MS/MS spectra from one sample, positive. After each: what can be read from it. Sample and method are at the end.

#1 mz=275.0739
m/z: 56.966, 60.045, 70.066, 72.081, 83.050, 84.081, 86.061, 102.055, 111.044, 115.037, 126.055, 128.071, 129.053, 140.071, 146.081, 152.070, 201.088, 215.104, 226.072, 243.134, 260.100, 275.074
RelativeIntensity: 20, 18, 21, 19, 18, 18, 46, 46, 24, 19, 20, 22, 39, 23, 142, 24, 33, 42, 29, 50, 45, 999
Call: By mass alone: 111.044 C6H7O2+, 102.055 C4H8NO2+, 86.061 C4H8NO+. No confident formula. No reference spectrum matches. RT 1.2 min.

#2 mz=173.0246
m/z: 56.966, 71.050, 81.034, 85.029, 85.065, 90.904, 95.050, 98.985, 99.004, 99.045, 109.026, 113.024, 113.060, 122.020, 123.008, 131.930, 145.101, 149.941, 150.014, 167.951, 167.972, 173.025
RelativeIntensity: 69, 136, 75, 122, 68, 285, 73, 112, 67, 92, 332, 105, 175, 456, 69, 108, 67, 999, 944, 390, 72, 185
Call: By mass alone: 99.045 C5H7O2+, 95.050 C6H7O+. No confident formula. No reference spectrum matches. RT 1.3 min.

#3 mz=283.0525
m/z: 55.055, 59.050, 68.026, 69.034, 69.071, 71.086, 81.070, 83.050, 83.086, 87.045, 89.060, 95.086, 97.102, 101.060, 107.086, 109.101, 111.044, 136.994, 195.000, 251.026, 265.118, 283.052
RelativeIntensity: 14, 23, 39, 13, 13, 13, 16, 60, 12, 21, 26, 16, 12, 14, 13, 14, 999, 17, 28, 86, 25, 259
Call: By mass alone: 83.050 C5H7O+. Tentative formulas, best first: C17H12ClO2+ (73% of fragment height). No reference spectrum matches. RT 1.3 min.

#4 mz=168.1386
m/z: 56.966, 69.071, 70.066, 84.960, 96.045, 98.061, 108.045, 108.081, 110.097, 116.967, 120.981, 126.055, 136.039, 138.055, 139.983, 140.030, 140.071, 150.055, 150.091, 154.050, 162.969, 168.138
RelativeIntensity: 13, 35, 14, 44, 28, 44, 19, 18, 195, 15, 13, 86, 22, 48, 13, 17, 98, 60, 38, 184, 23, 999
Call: Assigned ions: 110.097 C7H12N+, 98.061 C5H8NO+. Tentative composition C10H18NO+. RT 1.4 min.

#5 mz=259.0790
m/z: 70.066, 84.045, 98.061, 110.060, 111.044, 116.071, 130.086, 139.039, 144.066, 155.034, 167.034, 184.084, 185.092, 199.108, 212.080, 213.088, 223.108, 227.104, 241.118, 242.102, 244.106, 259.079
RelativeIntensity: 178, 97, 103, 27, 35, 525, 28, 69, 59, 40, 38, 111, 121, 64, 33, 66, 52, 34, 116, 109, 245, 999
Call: By mass alone: 116.071 C5H10NO2+, 98.061 C5H8NO+, 70.066 C4H8N+. No confident formula. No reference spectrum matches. RT 1.4 min.

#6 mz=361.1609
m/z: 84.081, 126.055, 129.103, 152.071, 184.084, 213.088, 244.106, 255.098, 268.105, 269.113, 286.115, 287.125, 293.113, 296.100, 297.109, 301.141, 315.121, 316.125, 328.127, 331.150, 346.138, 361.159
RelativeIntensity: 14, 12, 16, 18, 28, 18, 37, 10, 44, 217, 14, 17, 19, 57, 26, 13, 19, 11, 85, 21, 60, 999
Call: By mass alone: 152.071 C8H10NO2+, 129.103 C6H13N2O+, 84.081 C5H10N+. Tentative formulas, best first: C15H25N2O8+ (79% of fragment height). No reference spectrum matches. RT 1.4 min.

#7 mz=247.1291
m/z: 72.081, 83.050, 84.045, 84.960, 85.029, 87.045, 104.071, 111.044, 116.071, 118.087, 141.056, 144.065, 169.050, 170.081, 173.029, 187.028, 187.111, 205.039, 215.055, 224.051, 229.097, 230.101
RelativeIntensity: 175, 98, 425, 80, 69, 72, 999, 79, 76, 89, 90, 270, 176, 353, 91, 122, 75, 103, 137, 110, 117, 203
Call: Main product ions: 170.081 C8H12NO3+, 144.065 C6H10NO3+, 104.071 C4H10NO2+, 84.045 C4H6NO+. Ion C10H19N2O5+, likely [M+H]+ of C10H18N2O5; structure open. Class: Carboxylic acids and derivatives. RT 1.5 min.

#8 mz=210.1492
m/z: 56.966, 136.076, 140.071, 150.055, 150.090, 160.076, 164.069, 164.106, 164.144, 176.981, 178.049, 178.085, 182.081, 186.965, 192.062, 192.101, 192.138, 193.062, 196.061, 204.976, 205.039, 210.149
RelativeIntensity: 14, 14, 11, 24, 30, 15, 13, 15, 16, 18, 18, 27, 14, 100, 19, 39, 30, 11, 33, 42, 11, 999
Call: Neutral losses: CH2O2 to 164.144. Peaks explained: 192.138 C12H18NO+, 164.144 C11H18N+, 164.106 C10H14NO+, 136.076 C8H10NO+. Tentative composition C12H20NO2+. RT 2.0 min.

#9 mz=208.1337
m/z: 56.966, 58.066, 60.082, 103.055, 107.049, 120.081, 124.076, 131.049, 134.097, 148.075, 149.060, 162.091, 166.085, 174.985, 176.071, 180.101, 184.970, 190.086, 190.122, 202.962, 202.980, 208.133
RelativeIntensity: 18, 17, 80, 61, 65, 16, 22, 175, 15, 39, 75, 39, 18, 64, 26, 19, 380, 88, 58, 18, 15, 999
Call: Neutral losses: C3H9N to 149.060. Assigned ions: 149.060 C9H9O2+, 131.049 C9H7O+, 60.082 C3H10N+. Ion formula C12H18NO2+; adduct and structure open. RT 2.0 min.

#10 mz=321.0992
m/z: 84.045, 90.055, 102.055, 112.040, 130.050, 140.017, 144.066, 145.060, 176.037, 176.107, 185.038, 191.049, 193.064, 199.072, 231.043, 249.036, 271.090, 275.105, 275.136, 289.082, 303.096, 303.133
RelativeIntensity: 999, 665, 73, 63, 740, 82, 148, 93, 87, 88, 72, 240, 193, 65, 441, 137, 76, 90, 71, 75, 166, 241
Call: By mass alone: 130.050 C5H8NO3+, 90.055 C3H8NO2+, 84.045 C4H6NO+. No confident formula. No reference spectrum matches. RT 2.1 min.

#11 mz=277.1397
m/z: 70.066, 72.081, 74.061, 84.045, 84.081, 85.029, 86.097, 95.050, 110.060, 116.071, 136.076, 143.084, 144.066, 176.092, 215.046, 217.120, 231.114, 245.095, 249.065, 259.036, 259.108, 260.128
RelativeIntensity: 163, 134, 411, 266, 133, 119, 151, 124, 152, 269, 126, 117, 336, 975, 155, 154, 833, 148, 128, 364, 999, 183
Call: Neutral losses: C2H4O2 to 217.120, C8H13NO5 to 74.061. Ion C11H21N2O6+, likely [M+H]+ of C11H20N2O6; structure open. Class: Carboxylic acids and derivatives. This scan alone may not settle the call. RT 2.1 min.
Ranked candidates for C11H20N2O6 [M+H]+: COC(=O)CCC(NC(=O)C(N)C(C)O)C(=O)OC (in silico) (0.11); not listed (0.89)

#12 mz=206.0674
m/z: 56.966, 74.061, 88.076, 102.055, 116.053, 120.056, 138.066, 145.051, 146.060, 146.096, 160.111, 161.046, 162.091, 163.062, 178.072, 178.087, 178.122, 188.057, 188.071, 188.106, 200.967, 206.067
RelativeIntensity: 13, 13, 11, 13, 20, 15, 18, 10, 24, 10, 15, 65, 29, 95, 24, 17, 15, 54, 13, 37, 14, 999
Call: Neutral losses: H2O to 188.057, CO to 178.072, HNCO to 163.062, CH3NO to 161.046. Tentative composition C8H8N5O2+. The call may need more than this one scan. RT 2.3 min.
Ranked candidates for C8H7N5O2 [M+H]+: 6-acetyl-2-amino-3H-pteridin-4-one, CC(=O)c1cnc2nc(N)[nH]c(=O)c2n1 (0.21); 7-acetyl-2-amino-3H-pteridin-4-one, CC(=O)c1cnc2c(=O)[nH]c(N)nc2n1 (0.08); fpreQ1, NC1=NC(=O)C2=C(CNC=O)C=NC2=N1 (0.08); not listed (0.63)

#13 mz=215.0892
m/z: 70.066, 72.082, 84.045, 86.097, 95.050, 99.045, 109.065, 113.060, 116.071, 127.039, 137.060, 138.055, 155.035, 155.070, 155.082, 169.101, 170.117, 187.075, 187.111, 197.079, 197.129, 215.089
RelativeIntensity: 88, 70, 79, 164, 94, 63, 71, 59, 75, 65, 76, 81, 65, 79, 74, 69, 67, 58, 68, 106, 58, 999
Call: Neutral losses: H2O to 197.079. By mass alone: 138.055 C7H8NO2+, 84.045 C4H6NO+, 70.066 C4H8N+. No confident formula. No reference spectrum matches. RT 2.3 min.

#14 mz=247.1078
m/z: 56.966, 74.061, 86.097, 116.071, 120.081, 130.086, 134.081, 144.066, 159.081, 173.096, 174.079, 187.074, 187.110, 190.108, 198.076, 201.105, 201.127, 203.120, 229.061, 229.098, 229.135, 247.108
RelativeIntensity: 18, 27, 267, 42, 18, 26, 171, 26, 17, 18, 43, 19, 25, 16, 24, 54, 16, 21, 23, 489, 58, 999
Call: Neutral losses: H2O to 229.098. Assigned ions: 229.098 C13H13N2O2+, 144.066 C6H10NO3+, 116.071 C5H10NO2+, 74.061 C3H8NO+. Ion formula C13H15N2O3+; adduct and structure open. RT 2.5 min.

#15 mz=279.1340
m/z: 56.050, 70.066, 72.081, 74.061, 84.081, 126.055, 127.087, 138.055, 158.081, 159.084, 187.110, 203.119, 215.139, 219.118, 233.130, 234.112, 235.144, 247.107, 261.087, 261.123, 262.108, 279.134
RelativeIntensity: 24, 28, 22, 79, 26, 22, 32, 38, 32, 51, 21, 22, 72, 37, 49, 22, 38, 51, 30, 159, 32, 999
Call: Neutral losses: H2O to 261.123, CH4O to 247.107, CO2 to 235.144, CH2O2 to 233.130. Fragments: 233.130 C13H17N2O2+, 138.055 C7H8NO2+, 74.061 C3H8NO+. Ion C14H19N2O4+, likely [M+H]+ of C14H18N2O4; structure open. RT 2.6 min.

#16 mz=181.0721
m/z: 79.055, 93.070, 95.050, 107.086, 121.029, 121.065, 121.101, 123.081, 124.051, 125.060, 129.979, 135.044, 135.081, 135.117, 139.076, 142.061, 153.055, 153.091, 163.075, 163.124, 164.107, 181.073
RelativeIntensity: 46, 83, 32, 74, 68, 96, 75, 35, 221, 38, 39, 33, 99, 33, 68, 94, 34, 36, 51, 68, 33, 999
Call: Main product ions: 142.061 C5H8N3O2+, 124.051 C5H6N3O+. Ion C7H9N4O2+, likely [M+H]+ of C7H8N4O2; structure open. RT 2.7 min.

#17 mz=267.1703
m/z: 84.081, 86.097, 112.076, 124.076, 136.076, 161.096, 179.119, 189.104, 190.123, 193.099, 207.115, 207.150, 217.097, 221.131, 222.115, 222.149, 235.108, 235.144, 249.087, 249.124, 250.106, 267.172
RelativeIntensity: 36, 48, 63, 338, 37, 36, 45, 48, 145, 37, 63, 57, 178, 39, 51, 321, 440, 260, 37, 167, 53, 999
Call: Neutral losses: CH4O to 235.144, CH3NO to 222.149, C2H4O2 to 207.150. Fragments: 235.144 C13H19N2O2+, 222.149 C13H20NO2+, 124.076 C7H10NO+. Ion formula C14H23N2O3+; adduct and structure open. RT 2.8 min.

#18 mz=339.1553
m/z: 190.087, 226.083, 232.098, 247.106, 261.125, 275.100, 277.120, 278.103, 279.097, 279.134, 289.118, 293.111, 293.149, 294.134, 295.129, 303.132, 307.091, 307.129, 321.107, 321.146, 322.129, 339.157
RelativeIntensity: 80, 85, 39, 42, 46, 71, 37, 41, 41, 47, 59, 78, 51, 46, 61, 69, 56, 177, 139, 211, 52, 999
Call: Neutral losses: NH3 to 322.129, H2O to 321.146, CH4O to 307.129, CH2O2 to 293.149. Assigned ions: 321.146 C16H21N2O5+, 307.129 C15H19N2O5+, 190.087 C11H12NO2+. Tentative composition C16H23N2O6+. RT 2.8 min.
Ranked candidates for C16H22N2O6 [M+H]+: Pyriferine b, C=C1CCC(OC)C(=O)C1=C(O)C1(C)NC(=O)CCC(N)C(=O)O1 (0.11); not listed (0.89)

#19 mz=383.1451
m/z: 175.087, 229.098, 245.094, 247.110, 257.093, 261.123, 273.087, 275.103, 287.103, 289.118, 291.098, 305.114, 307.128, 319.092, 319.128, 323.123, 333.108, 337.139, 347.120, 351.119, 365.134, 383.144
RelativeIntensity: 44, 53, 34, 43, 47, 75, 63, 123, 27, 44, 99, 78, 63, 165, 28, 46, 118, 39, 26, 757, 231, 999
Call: Peaks explained: 365.134 C17H21N2O7+, 333.108 C16H17N2O6+, 305.114 C15H17N2O5+, 291.098 C14H15N2O5+, 275.103 C14H15N2O4+, 261.123 C14H17N2O3+. Ion C17H23N2O8+, likely [M+H]+ of C17H22N2O8; structure open. RT 3.0 min.

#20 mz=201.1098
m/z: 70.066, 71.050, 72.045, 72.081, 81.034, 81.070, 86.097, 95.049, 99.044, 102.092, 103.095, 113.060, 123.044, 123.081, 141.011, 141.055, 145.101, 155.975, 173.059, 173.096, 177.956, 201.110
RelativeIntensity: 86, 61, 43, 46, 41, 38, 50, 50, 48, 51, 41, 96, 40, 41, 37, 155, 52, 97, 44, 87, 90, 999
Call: By mass alone: 141.055 C7H9O3+, 72.081 C4H10N+, 70.066 C4H8N+. No confident formula. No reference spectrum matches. RT 3.0 min.

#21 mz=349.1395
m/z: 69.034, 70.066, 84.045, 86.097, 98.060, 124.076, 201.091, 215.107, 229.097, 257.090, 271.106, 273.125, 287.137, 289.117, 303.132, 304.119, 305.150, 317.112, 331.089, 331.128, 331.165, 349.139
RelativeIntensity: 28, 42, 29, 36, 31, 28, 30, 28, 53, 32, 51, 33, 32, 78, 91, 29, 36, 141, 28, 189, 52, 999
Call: Neutral losses: CO2 to 305.150, CH3NO to 304.119. Fragments: 305.150 C16H21N2O4+, 273.125 C15H17N2O3+, 201.091 C13H13O2+, 98.060 C5H8NO+, 86.097 C5H12N+, 70.066 C4H8N+. Tentative composition C17H21N2O6+. RT 3.1 min.

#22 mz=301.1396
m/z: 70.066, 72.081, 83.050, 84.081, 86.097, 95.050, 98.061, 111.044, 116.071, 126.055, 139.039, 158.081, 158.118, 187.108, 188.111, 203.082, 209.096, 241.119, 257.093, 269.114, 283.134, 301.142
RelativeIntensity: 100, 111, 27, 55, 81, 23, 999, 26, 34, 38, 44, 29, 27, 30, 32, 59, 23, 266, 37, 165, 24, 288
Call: Neutral losses: CH4O to 269.114, C2H4O2 to 241.119, C8H13NO5 to 98.061. Peaks explained: 269.114 C12H17N2O5+, 241.119 C11H17N2O4+, 98.061 C5H8NO+, 72.081 C4H10N+. Tentative composition C13H21N2O6+. RT 3.2 min.

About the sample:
Source given for the study: dissolved organic matter
Mass spectrometer: Q Exactive Plus
Preparation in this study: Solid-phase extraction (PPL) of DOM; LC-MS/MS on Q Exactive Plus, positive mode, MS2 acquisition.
Material: dissolved organic matter, PPL extract
Study: NIOZ data for DOM interlaboratory study
Tags: NIOZ DOM interlaboratory study data
MassIVE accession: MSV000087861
